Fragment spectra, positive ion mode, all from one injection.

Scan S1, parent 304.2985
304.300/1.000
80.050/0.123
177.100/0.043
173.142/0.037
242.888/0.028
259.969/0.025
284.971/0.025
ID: Ion formula probably C21H38N+. RT 6.2 min.

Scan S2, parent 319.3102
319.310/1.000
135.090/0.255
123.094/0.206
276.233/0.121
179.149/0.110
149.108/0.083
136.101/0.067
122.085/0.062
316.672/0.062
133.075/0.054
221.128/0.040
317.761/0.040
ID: Ion formula probably C21H39N2+. This scan alone may not settle the call. RT 8.2 min.

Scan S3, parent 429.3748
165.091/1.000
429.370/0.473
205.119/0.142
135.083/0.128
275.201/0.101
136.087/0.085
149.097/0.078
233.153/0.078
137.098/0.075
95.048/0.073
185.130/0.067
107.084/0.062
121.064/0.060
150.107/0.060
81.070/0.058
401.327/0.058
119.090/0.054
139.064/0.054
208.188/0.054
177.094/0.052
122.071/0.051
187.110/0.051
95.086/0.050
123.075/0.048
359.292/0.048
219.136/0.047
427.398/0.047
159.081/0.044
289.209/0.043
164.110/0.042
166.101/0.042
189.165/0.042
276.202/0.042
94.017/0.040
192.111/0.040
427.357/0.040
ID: Ion formula probably C29H49O2+. Confidence 0.59. RT 9.1 min.
Fragment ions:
81.070 C6H9+
95.048 C6H7O+
95.086 C7H11+
121.064 C8H9O+
149.097 C10H13O+
159.081 C11H11O+
165.091 C10H13O2+
233.153 C15H21O2+
275.201 C18H27O2+
359.292 C24H39O2+ (C5H10 lost)
429.370 C29H49O2+ precursor

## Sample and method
Sample origin: Homo sapiens
Mass spectrometer: maXis
Method: RP C18 LC-MS/MS positive, maXis qTOF
Material: feces (swab extract)
Extract: 90% ethanol
Study: AMG 500 antibiotics 09222016
Tags: Fecal, American Gut, antibiotic
